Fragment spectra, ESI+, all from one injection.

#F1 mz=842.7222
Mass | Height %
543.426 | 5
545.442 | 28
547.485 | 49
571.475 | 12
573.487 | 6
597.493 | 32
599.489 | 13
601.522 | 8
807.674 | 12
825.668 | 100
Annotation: Ion formula C53H96NO6+; adduct and structure open. It comes off at 26.3 min.

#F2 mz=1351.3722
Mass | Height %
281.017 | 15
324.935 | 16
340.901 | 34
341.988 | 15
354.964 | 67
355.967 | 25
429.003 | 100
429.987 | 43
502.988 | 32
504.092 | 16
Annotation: Reads as siloxane background ion. This scan alone may not settle the call. It comes off at 26.4 min.

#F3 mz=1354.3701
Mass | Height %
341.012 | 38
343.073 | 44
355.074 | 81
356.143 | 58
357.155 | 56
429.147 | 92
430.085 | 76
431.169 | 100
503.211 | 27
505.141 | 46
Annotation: Reads as siloxane background ion. This scan alone may not settle the call. It comes off at 26.4 min.

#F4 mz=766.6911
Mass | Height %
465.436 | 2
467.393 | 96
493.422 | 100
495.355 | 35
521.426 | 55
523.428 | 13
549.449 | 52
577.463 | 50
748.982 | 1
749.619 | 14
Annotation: Ion formula probably C47H92NO6+. It comes off at 26.5 min.

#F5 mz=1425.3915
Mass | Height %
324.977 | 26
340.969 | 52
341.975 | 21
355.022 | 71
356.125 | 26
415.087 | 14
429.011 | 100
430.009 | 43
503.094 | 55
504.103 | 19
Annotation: Reads as siloxane background ion. This scan alone may not settle the call. It comes off at 26.7 min.

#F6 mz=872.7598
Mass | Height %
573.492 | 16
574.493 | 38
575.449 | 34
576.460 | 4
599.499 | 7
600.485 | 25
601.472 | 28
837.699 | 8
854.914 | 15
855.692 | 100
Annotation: Ion formula C55H100NO6+; adduct and structure open. What was isolated is the M+2 isotope of that ion. It comes off at 26.7 min.

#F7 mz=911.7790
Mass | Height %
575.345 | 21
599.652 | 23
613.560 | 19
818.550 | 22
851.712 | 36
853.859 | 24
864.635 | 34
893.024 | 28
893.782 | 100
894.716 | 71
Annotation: Ion formula probably C57H103N2O6+. Another ion of the same compound would help confirm this. It comes off at 26.8 min.

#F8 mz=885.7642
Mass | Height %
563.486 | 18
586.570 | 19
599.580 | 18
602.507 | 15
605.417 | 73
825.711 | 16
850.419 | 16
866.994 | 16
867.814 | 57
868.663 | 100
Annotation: Ion formula probably C55H101N2O6+. Another ion of the same compound would help confirm this. It comes off at 26.8 min.

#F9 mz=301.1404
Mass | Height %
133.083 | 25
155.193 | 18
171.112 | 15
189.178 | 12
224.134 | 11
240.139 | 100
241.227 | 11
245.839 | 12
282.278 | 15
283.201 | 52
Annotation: Ion formula C16H22NaO4+; adduct and structure open. Another ion of the same compound would help confirm this. Much of the strong signal is not assigned to this ion. It comes off at 26.8 min.

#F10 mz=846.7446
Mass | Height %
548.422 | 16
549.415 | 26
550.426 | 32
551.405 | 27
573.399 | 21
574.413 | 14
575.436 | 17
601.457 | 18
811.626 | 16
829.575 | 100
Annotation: Ion formula probably C53H98NO6+. What was isolated is the M+2 isotope of that ion. It comes off at 26.8 min.

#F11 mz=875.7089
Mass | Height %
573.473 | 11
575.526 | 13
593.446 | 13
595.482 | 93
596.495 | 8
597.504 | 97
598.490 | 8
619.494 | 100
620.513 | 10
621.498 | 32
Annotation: Ion formula C55H96NaO6+; adduct and structure open. This scan alone may not settle the call. It comes off at 26.9 min.

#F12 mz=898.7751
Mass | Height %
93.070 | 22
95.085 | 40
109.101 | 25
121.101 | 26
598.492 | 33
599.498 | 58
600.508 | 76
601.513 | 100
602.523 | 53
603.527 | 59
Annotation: Ion formula C57H102NO6+; adduct and structure open. What was isolated is the M+2 isotope of that ion. It comes off at 26.9 min.

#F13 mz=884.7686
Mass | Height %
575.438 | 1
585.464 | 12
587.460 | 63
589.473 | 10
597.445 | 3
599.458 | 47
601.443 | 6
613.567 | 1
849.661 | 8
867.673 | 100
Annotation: Ion formula probably C56H102NO6+. It comes off at 27.0 min.

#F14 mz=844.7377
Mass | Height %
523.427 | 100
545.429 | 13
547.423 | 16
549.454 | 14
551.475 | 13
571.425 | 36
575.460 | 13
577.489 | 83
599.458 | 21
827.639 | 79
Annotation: Ion formula probably C53H98NO6+. Much of the strong signal is not assigned to this ion. It comes off at 27.1 min.

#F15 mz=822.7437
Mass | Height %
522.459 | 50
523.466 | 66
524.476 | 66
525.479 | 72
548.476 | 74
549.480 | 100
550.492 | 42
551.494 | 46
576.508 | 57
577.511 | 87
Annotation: Ion formula C51H98NO6+; adduct and structure open. What was isolated is the M+2 isotope of that ion. It comes off at 27.1 min.

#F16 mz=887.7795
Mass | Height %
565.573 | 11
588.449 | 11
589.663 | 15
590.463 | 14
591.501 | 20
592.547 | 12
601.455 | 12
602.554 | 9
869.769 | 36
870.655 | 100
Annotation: Ion formula probably C55H103N2O6+. Another ion of the same compound would help confirm this. It comes off at 27.2 min.

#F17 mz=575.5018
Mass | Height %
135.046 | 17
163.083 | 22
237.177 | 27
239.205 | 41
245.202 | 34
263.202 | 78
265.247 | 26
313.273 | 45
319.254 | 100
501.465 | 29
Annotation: Ion formula probably C37H67O4+. This scan alone may not settle the call. Much of the strong signal is not assigned to this ion. It comes off at 27.2 min.

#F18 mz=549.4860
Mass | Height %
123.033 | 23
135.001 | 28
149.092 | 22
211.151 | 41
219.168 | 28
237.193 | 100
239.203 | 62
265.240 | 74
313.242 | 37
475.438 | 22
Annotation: Ion formula C35H65O4+; adduct and structure open. This scan alone may not settle the call. Much of the strong signal is not assigned to this ion. It comes off at 27.2 min.

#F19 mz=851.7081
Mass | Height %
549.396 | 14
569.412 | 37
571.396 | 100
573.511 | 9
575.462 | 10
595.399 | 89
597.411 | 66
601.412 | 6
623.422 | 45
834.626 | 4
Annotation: Ion formula probably C53H96NaO6+. This scan alone may not settle the call. It comes off at 27.2 min.

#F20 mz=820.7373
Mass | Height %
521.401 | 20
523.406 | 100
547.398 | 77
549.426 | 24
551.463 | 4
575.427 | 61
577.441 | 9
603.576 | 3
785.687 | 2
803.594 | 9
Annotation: Ion formula probably C51H98NO6+. This scan alone may not settle the call. Much of the strong signal is not assigned to this ion. It comes off at 27.2 min.

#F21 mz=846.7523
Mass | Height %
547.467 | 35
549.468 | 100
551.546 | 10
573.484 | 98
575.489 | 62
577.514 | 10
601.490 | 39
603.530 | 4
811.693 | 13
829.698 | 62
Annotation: Ion formula C53H100NO6+; adduct and structure open. This scan alone may not settle the call. Much of the strong signal is not assigned to this ion. It comes off at 27.3 min.

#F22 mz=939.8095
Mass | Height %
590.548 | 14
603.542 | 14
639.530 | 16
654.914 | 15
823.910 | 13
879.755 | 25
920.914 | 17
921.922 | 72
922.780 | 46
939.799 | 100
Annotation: Ion formula probably C59H107N2O6+. Another ion of the same compound would help confirm this. It comes off at 27.3 min.

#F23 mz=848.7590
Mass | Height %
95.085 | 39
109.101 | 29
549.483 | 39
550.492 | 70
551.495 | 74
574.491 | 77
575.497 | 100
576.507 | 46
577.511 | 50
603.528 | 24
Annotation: Ion formula C53H100NO6+; adduct and structure open. What was isolated is the M+2 isotope of that ion. It comes off at 27.3 min.

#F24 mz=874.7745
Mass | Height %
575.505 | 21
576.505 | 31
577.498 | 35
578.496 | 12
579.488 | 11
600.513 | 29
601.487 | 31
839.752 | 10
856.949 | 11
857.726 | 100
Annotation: Ion formula C55H102NO6+; adduct and structure open. What was isolated is the M+2 isotope of that ion. It comes off at 27.3 min.

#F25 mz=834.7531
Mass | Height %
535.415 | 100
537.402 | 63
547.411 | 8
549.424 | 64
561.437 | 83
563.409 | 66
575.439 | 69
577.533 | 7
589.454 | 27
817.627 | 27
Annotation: Ion formula probably C52H100NO6+. Much of the strong signal is not assigned to this ion. It comes off at 27.4 min.

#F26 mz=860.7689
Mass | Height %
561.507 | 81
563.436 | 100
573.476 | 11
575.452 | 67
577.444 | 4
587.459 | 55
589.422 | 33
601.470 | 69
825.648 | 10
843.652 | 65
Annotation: Ion formula C54H102NO6+; adduct and structure open. This scan alone may not settle the call. Much of the strong signal is not assigned to this ion. It comes off at 27.4 min.

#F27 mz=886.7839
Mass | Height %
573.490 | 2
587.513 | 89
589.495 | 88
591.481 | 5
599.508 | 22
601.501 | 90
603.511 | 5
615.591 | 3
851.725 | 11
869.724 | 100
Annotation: Ion formula probably C56H104NO6+. It comes off at 27.4 min.

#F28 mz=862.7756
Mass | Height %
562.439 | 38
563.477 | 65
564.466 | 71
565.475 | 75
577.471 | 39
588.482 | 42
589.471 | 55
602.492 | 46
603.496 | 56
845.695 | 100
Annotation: Ion formula probably C54H102NO6+. What was isolated is the M+2 isotope of that ion. It comes off at 27.4 min.

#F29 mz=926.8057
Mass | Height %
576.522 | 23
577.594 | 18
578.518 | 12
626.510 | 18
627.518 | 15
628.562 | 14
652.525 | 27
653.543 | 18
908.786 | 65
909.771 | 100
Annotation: Ion formula C59H106NO6+; adduct and structure open. What was isolated is the M+2 isotope of that ion. It comes off at 27.4 min.

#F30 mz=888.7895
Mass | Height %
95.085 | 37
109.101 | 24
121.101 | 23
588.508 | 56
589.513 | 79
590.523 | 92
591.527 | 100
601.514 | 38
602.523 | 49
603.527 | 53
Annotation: Ion formula C56H104NO6+; adduct and structure open. What was isolated is the M+2 isotope of that ion. It comes off at 27.4 min.

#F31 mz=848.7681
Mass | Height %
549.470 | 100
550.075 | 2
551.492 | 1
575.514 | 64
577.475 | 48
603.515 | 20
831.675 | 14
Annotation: Ion formula probably C53H102NO6+. Much of the strong signal is not assigned to this ion. It comes off at 27.6 min.

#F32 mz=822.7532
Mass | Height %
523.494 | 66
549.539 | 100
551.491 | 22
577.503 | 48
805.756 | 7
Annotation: Ion formula probably C51H100NO6+. It comes off at 27.6 min.

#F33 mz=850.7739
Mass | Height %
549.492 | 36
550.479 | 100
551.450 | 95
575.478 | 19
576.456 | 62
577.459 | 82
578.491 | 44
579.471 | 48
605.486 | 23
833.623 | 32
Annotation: Ion formula probably C53H102NO6+. What was isolated is the M+2 isotope of that ion. It comes off at 27.6 min.

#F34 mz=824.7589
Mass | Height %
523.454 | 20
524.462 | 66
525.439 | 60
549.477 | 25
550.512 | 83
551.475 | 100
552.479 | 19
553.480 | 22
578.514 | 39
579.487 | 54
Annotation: Ion formula probably C51H100NO6+. What was isolated is the M+2 isotope of that ion. It comes off at 27.6 min.

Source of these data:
Organism: Homo sapiens
MS platform: LTQ Velos ETD
Method: LC-MS/MS lipidomics positive mode
Material: blood plasma
Clinical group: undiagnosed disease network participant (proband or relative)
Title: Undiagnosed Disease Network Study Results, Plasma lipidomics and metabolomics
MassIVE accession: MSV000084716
